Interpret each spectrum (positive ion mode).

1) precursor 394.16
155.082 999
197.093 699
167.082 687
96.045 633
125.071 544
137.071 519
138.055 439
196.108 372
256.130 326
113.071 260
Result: By mass alone: 167.082 C8H11N2O2+, 155.082 C7H11N2O2+, 138.055 C7H8NO2+, 137.071 C7H9N2O+, 125.071 C6H9N2O+, 113.071 C5H9N2O+, 96.045 C5H6NO+. Formula: undetermined. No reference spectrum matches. tR 198 s.

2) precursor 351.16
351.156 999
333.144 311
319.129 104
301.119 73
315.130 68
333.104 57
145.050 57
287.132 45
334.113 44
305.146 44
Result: Probably not a sample metabolite as such: calcium adduct ion, CaC16H27N2O4+. tR 199 s.

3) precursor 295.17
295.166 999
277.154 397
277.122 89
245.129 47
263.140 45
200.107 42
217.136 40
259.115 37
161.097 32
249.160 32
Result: Probably not a sample metabolite as such: calcium adduct ion, CaC14H27N2O2+. tR 199 s.

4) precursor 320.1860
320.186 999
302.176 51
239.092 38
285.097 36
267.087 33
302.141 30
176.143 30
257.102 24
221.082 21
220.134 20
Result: Formula: undetermined. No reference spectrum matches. tR 200 s.

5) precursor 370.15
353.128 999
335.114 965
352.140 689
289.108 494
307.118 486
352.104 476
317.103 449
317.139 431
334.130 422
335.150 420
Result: Formula: undetermined. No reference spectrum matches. tR 200 s.

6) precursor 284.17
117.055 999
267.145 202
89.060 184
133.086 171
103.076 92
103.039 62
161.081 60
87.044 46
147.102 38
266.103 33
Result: By mass alone: 133.086 C6H13O3+, 103.076 C5H11O2+, 89.060 C4H9O2+. Commonly read as 133.086 (polyethylene glycol unit), 89.060 (polyethylene glycol unit), though other structures fit. Formula: undetermined. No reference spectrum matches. tR 200 s.

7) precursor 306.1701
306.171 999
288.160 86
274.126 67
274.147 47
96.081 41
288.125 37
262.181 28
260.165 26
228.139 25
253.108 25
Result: By mass alone: 96.081 C6H10N+. Formula: undetermined. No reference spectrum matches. tR 201 s.

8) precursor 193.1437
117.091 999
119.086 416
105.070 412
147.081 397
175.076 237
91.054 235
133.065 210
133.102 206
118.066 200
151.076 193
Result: By mass alone: 118.066 C8H8N+, 117.091 C6H13O2+. Formula: undetermined. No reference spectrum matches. tR 202 s.

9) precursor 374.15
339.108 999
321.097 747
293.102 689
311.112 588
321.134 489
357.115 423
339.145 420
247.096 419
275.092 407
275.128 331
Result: Probably not a sample metabolite as such: calcium adduct ion, CaC15H28NO7+. tR 203 s.

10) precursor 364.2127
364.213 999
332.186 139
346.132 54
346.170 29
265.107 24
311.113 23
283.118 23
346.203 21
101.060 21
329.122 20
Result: By mass alone: 101.060 C5H9O2+. Formula: undetermined. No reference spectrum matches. tR 205 s.

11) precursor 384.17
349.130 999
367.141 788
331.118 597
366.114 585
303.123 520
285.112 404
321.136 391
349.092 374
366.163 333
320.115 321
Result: Formula: undetermined. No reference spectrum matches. tR 207 s.

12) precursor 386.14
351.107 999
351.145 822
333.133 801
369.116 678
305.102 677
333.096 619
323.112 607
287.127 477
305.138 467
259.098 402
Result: Formula: undetermined. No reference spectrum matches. tR 207 s.

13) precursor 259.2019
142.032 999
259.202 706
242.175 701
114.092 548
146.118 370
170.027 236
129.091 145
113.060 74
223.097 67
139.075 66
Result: By mass alone: 146.118 C7H16NO2+, 129.091 C7H13O2+, 114.092 C6H12NO+, 113.060 C6H9O2+. Formula: undetermined. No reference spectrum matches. tR 208 s.

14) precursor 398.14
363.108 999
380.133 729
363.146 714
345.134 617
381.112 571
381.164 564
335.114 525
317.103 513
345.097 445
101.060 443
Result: By mass alone: 101.060 C5H9O2+. Formula: undetermined. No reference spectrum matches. tR 208 s.

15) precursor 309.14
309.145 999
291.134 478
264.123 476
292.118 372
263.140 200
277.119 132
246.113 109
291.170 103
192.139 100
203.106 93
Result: Probably not a sample metabolite as such: calcium adduct ion, CaC10H27N3O3S+. tR 208 s.

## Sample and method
Source given for the study: environmental samples
MS platform: Q Exactive
Extract: solid-phase extraction (PPL)
Setting: coral reef, Moorea
Material: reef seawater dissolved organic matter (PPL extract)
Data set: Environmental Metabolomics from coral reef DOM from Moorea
